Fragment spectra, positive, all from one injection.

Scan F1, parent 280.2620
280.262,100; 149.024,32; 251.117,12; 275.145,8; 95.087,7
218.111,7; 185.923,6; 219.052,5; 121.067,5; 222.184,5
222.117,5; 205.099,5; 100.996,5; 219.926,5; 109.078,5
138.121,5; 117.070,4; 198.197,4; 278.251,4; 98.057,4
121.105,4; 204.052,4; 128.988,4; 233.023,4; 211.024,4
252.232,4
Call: Neutral losses: C2H4 to 252.232. No confident formula. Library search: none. Retention time: 76 s.

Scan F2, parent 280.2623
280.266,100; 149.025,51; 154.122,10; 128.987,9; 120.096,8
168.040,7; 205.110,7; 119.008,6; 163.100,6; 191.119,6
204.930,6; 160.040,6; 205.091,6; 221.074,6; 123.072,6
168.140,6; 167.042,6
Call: No confident formula. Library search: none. Retention time: 110 s.

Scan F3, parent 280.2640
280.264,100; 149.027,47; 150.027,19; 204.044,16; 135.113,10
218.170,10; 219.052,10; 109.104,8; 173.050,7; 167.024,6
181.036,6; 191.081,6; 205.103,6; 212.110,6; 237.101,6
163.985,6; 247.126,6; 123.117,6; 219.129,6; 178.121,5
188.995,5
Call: By mass alone: 123.117 C9H15+. No confident formula. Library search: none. Retention time: 171 s.

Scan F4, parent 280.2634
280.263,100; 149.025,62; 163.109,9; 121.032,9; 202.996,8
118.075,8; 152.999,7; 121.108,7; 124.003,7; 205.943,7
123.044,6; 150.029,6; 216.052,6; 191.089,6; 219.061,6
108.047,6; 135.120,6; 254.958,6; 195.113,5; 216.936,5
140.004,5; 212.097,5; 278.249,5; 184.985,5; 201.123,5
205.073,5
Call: Best ion formula, uncertain: C18H34NO+. The call may need more than this one scan. Retention time: 173 s.

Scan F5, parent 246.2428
246.243,100 <C14H32NO2+ precursor>; 228.232,27 <C14H30NO+ (loss of H2O)>; 106.089,8; 136.023,5; 102.093,4 <C5H12NO+>
229.235,4; 163.034,3; 187.000,3; 202.219,3; 124.088,3
158.098,3; 172.120,2; 121.110,2; 105.039,2; 244.195,2
103.100,2; 244.217,2; 228.198,2; 157.105,2; 187.117,1
128.064,1; 227.229,1; 217.006,1; 244.163,1; 176.067,1
228.089,1; 169.988,1; 213.028,1; 120.083,1; 173.991,1
175.121,1; 185.132,1; 189.110,1; 237.081,1; 187.139,1
Call: Likely formula C14H31NO2 ([M+H]+, ion C14H32NO2+). Retention time: 253 s.
Ranked candidates for C14H28O2 [M+NH4]+: Myristic acid, CCCCCCCCCCCCCC(=O)O 18%; something else 82%

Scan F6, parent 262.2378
214.216,100 <C13H28NO+ (loss of CH4O2)>; 215.218,25; 262.238,13 <C14H32NO3+ precursor>; 122.084,6; 118.090,5
186.109,4; 244.228,4 <C14H30NO2+ (loss of H2O)>; 109.067,4 <C7H9O+>; 163.012,4; 203.115,4
109.111,4; 241.013,4; 248.026,4; 223.102,4; 182.188,3
123.119,3; 165.091,3; 169.052,3
Call: Best ion formula, uncertain: C14H32NO3+. A better scan would help confirm this. Retention time: 259 s.

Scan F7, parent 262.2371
214.216,100 <C13H28NO+ (loss of CH4O2)>; 262.233,19; 215.219,12; 244.227,6 <C14H30NO2+ (loss of H2O)>; 118.090,6
142.081,4; 149.083,3; 207.136,3; 243.131,3; 107.091,3
184.086,3; 174.000,3; 122.081,3; 123.115,3; 194.060,3
137.067,3; 215.118,3; 231.020,3; 113.067,2
Call: Best ion formula, uncertain: C14H32NO3+. A better scan would help confirm this. Retention time: 260 s.

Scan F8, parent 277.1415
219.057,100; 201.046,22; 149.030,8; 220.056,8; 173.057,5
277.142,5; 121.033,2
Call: Best ion formula, uncertain: C14H22NaO4+. This ion alone may not settle the call. Some main peaks are unassigned, so the spectrum may be mixed. Retention time: 281 s.

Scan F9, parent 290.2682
242.249,100 <C15H32NO+ (loss of CH4O2)>; 290.268,36 <C16H36NO3+ precursor>; 243.251,13; 272.257,7; 122.084,4
118.092,4; 228.233,2
Call: Ion formula C16H36NO3+; adduct and structure open. A better scan would help confirm this. Retention time: 300 s.

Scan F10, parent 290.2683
242.247,100 <C15H32NO+ (loss of CH4O2)>; 290.269,51; 243.253,18; 118.088,9 <C5H12NO2+>; 116.072,9 <C5H10NO2+>
288.265,6; 171.021,6; 261.163,5; 288.291,5; 120.094,4
140.039,4; 153.056,4; 211.229,4; 189.134,4; 209.038,4
223.098,4; 258.026,4; 263.028,4; 122.082,3; 104.078,3
203.090,3; 141.074,3; 145.051,3; 213.164,3
Call: Ion formula C16H36NO3+; adduct and structure open. A better scan would help confirm this. Retention time: 301 s.

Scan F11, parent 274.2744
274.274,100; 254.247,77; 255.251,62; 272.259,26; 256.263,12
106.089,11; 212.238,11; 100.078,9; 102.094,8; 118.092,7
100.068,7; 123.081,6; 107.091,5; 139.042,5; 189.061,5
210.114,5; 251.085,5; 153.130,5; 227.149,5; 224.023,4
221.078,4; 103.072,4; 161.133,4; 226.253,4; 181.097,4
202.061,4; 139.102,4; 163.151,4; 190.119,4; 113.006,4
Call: Best ion formula, uncertain: C16H36NO2+. A better scan would help confirm this. Retention time: 301 s.

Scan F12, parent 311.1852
209.118,100 <C12H17O3+>; 191.108,19 <C12H15O2+>; 237.114,15 <C13H17O4+ (loss of C4H10O)>; 153.055,10 <C8H9O3+>; 210.122,10
181.123,5 <C11H17O2+>; 309.303,5; 111.050,4; 193.086,3; 163.115,3
109.034,2; 192.114,2; 137.101,2; 137.067,2
Call: Likely formula C17H26O5 ([M+H]+, ion C17H27O5+). Retention time: 303 s.

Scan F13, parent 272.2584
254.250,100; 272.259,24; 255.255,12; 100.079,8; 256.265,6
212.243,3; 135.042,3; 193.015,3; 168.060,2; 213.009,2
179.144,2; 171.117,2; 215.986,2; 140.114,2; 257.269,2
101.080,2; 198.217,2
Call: Neutral losses: H2O to 254.250. Candidate ion formulas, none certain: C16H34NO2+, score 0.80. The first would be C16H33NO2 as [M+H]+. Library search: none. Retention time: 304 s.

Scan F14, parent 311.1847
209.117,100 <C12H17O3+>; 210.122,18; 237.113,18 <C13H17O4+ (loss of C4H10O)>; 191.107,13 <C12H15O2+>; 153.056,13 <C8H9O3+>
111.046,6 <C6H7O2+>; 181.051,5 <C9H9O4+>; 181.124,3; 125.063,3; 211.125,2
192.107,2
Call: Likely formula C17H26O5 ([M+H]+, ion C17H27O5+). Retention time: 304 s.

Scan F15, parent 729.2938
729.295,100 <C32H50NaO17+ precursor>; 281.100,53 <C12H18NaO6+>; 367.135,50; 453.167,29; 385.150,28
195.062,26; 539.211,24; 471.177,18 <C18H31O14+>; 625.239,16; 643.256,13 <C28H44NaO15+ (loss of C4H6O2)>
299.104,11; 282.104,10; 386.155,6; 368.131,6; 213.064,6
239.085,6; 626.259,6; 472.182,6; 383.057,5; 112.069,5
345.175,5 <C13H29O10+>; 136.122,5; 177.021,5; 351.234,5; 541.189,5 <C23H34NaO13+>
136.938,5; 492.992,5; 374.019,5; 471.900,4; 169.093,4
214.078,4; 183.102,4 <C10H15O3+>; 238.144,4; 253.277,4; 331.016,4
134.011,4
Call: Likely formula C32H50O17 ([M+Na]+, ion C32H50NaO17+). A better scan would help confirm this. Retention time: 315 s.
Ranked candidates for C32H50O17 [M+Na]+: CC(O)CC(=O)OC(C)CC(=O)OC(C)CC(=O)OC(C)CC(=O)OC(C)CC(=O)OC(C)CC(=O)OC(C)CC(=O)OC(C)CC(=O)O (in silico) 21%; something else 79%

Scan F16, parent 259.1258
167.075,100 <C12H9N+•>; 168.078,21; 181.063,11; 154.067,11 <C11H8N+>; 166.068,10
173.059,6; 164.923,6; 163.071,5; 122.093,5; 147.115,5
184.100,5; 257.113,5; 176.106,5; 187.070,4; 183.089,4
132.010,4; 198.182,4; 109.103,4
Call: Best ion formula, uncertain: C15H19N2S+. Retention time: 347 s.
Ranked candidates for C15H18N2S [M+H]+: 2-methylsulfanyl-N-[phenyl(pyridin-2-yl)methyl]ethanamine, CSCCNC(c1ccccc1)c1ccccn1 17%; something else 83%

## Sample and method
MS platform: impact
Run type: blank
Dataset: Trachymyrmex septentrionalis fungus garden colonized with Trichoderma sp JKS1879 JKS1921 and JKS1884
Repository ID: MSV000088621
